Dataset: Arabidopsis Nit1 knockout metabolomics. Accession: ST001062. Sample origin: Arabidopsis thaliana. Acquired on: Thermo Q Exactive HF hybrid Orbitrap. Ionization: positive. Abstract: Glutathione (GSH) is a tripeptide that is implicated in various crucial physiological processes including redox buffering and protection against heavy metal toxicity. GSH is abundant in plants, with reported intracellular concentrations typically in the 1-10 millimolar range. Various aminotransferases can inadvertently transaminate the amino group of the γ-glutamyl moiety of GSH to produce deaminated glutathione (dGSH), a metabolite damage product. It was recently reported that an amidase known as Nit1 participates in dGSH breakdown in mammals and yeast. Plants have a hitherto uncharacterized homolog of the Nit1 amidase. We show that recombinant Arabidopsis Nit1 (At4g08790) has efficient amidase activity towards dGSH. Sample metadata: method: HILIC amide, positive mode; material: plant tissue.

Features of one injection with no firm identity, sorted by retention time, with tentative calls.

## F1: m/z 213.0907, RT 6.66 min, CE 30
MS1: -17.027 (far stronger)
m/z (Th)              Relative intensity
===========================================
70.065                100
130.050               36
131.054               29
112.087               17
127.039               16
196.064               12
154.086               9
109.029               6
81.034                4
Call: Ion formula probably C6H17N2O4S+.
Peak formulas, by exact mass: 70.065: C4H8N+ (C2H9NO4S lost) | 109.029: C6H5O2+ (H12N2O2S lost) | 130.050: C5H8NO3+ (CH9NOS lost) | 196.064: C6H14NO4S+ (NH3 lost)
Ranked candidates for C6H13NO4S [M+NH4]+: MES, O=S(=O)(O)CCN1CCOCC1: 0.11 | not listed: 0.89

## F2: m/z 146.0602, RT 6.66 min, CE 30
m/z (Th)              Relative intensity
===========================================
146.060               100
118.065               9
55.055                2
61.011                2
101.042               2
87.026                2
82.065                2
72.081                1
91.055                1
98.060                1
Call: Composition C9H8NO+; not identified further. The spectrum may be mixed.

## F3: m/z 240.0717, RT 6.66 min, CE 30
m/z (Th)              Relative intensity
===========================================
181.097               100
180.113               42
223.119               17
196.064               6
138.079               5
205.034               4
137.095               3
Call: Composition C7H14NO8+; not identified further. This scan alone may not settle the call. Much of the strong signal is not assigned to this ion. The spectrum may be mixed.

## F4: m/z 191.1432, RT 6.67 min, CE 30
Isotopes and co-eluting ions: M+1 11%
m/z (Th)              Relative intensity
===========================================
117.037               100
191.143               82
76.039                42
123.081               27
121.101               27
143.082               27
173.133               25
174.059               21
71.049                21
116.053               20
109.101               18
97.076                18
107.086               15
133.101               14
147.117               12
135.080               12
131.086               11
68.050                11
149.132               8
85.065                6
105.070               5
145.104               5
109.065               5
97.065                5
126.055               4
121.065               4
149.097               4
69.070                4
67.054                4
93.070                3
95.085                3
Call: Composition C13H19O+; not identified further.

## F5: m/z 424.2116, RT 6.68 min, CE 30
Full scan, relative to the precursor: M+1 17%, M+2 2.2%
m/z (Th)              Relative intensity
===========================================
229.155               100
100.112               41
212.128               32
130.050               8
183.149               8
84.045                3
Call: Low-mass fragments fit 130.050 C5H8NO3+, 100.112 C6H14N+. Ranked ion formulas (unconfirmed): C17H34N3O7S+ 0.32.

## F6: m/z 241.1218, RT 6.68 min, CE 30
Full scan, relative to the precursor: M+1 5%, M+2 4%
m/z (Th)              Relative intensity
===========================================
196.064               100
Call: Composition C8H21N2O4S+; not identified further. This scan alone may not settle the call.
Peak formulas, by exact mass: 196.064: C6H14NO4S+ (C2H7N lost)

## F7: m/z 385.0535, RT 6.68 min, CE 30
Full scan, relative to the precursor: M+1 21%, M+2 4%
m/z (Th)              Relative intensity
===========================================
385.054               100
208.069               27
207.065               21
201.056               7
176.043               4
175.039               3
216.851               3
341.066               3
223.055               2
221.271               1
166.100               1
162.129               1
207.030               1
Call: Composition C14H18KO10+; not identified further. This ion alone may not settle the call.

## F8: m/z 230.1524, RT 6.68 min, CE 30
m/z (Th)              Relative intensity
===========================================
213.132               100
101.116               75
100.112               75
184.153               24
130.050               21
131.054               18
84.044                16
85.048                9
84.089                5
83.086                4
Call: Low-mass fragments fit 100.112 C6H14N+, 84.044 C4H6NO+. Commonly read as 84.044 (glutamate or glutamine fragment), though other structures fit. The spectrum may be mixed.
